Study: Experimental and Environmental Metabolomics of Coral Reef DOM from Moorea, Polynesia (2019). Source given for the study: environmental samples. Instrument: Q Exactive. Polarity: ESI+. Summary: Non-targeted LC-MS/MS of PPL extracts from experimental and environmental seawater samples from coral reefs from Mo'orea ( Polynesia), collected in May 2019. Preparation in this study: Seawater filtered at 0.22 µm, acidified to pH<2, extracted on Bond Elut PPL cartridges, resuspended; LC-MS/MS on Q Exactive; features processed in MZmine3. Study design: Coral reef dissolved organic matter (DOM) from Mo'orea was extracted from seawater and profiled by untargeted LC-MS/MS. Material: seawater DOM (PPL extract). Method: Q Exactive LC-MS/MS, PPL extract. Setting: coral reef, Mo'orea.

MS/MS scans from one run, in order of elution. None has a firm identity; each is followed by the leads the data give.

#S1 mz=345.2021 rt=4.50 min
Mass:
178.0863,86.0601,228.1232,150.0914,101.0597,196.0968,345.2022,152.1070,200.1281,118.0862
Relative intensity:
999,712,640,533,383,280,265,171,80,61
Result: Ion C16H29N2O6+, likely [M+H]+ of C16H28N2O6; structure open. Class: Carboxylic acids and derivatives. Estimated probability 0.97.
Peaks: m/z 86.0601 C4H8NO+; m/z 101.0597 C5H9O2+; m/z 118.0862 C5H12NO2+; m/z 150.0914 C9H12NO+; m/z 152.1070 C9H14NO+; m/z 178.0863 C10H12NO2+; m/z 196.0968 C10H14NO3+; m/z 200.1281 C10H18NO3+; m/z 228.1232 C11H18NO4+; m/z 345.2022 C16H29N2O6+ (precursor)
Structure candidates for C16H28N2O6 [M+H]+, most likely first: 24% O=C(O)CCCNC(=O)CCCCCCC(=O)NCCCC(=O)O; 5% COC(=O)CCCNC(=O)CCCCC(=O)NCCCC(=O)OC (in silico); 3% CC(C)C(NC(=O)CCCCC(=O)NC(C(=O)O)C(C)C)C(=O)O; 68% something else

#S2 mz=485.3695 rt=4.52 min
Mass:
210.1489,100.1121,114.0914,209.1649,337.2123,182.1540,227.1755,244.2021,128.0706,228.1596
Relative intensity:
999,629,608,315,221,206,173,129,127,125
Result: Ranked ion formulas (unconfirmed): C25H49N4O5+ (84% of fragment height). Small ions: 128.0706 C6H10NO2+, 114.0914 C6H12NO+, 100.1121 C6H14N+.

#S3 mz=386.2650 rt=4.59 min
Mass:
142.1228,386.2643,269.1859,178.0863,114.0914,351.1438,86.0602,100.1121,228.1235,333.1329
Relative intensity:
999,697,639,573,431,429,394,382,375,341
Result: Ion C19H36N3O5+, likely [M+H]+ of C19H35N3O5; structure open. Estimated probability 0.84.
Peaks: m/z 86.0602 C4H8NO+; m/z 100.1121 C6H14N+; m/z 114.0914 C6H12NO+; m/z 142.1228 C8H16NO+; m/z 178.0863 C10H12NO2+; m/z 228.1235 C11H18NO4+; m/z 269.1859 C14H25N2O3+; m/z 386.2643 C19H36N3O5+ (precursor)

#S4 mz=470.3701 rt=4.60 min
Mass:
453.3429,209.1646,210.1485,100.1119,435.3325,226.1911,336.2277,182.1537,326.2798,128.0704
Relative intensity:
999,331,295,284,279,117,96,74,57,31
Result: [M+NH4]+ of C24H44N4O4; best candidate, uncertain: O=C1CCCCC(=O)NCCCCCCNC(=O)CCCCC(=O)NCCCCCCN1. Class: Lactams. Estimated probability 0.68.
Peaks: m/z 100.1119 C6H14N+; m/z 182.1537 C11H20NO+; m/z 209.1646 C12H21N2O+; m/z 210.1485 C12H20NO2+; m/z 226.1911 C12H24N3O+; m/z 326.2798 C18H36N3O2+; m/z 435.3325 C24H43N4O3+ (H2O + NH3 lost); m/z 453.3429 C24H45N4O4+ (NH3 lost)
Structure candidates for C24H44N4O4 [M+NH4]+, most likely first: 68% O=C1CCCCC(=O)NCCCCCCNC(=O)CCCCC(=O)NCCCCCCN1; 32% something else

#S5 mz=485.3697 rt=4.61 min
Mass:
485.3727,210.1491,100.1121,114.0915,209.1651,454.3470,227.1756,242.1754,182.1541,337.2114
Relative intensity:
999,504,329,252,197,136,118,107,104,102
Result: Ion C25H49N4O5+, likely [M+H]+ of C25H48N4O5; structure open. A better scan would help confirm this. Estimated probability 0.92.
Peaks: m/z 100.1121 C6H14N+; m/z 114.0915 C6H12NO+; m/z 182.1541 C11H20NO+; m/z 209.1651 C12H21N2O+; m/z 210.1491 C12H20NO2+; m/z 227.1756 C12H23N2O2+; m/z 242.1754 C13H24NO3+; m/z 485.3727 C25H49N4O5+ (precursor)

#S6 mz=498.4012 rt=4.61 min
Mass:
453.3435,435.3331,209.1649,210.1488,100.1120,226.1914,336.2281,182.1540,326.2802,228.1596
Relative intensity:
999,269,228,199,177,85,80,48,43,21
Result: Neutral losses: C2H7N to 453.3435. Small ions: 100.1120 C6H14N+.

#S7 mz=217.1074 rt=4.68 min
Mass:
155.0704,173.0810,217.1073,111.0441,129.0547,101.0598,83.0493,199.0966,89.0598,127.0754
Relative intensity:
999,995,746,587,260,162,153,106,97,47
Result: Tentatively Lactone G (AA-DEG), O=C1CCCCC(=O)OCCOCCO1 or a related isomer (C10H16O5, [M+H]+). Estimated probability 0.63.
Peaks: m/z 83.0493 C5H7O+; m/z 89.0598 C4H9O2+; m/z 101.0598 C5H9O2+; m/z 111.0441 C6H7O2+; m/z 127.0754 C7H11O2+ (C3H6O3 lost); m/z 129.0547 C6H9O3+ (C4H8O2 lost); m/z 155.0704 C8H11O3+ (C2H6O2 lost); m/z 173.0810 C8H13O4+ (C2H4O lost); m/z 199.0966 C10H15O4+ (H2O lost); m/z 217.1073 C10H17O5+ (precursor)
Structure candidates for C10H16O5 [M+H]+, most likely first: 45% Lactone G (AA-DEG), O=C1CCCCC(=O)OCCOCCO1; 55% something else

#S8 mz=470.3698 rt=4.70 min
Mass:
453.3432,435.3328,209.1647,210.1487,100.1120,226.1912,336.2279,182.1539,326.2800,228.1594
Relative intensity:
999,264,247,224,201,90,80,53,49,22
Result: [M+NH4]+ of C24H44N4O4; best candidate, uncertain: O=C1CCCCC(=O)NCCCCCCNC(=O)CCCCC(=O)NCCCCCCN1. Class: Lactams. Estimated probability 0.68.
Peaks: m/z 100.1120 C6H14N+; m/z 182.1539 C11H20NO+; m/z 209.1647 C12H21N2O+; m/z 210.1487 C12H20NO2+; m/z 226.1912 C12H24N3O+; m/z 326.2800 C18H36N3O2+; m/z 435.3328 C24H43N4O3+ (H2O + NH3 lost); m/z 453.3432 C24H45N4O4+ (NH3 lost)
Structure candidates for C24H44N4O4 [M+NH4]+, most likely first: 68% O=C1CCCCC(=O)NCCCCCCNC(=O)CCCCC(=O)NCCCCCCN1; 32% something else
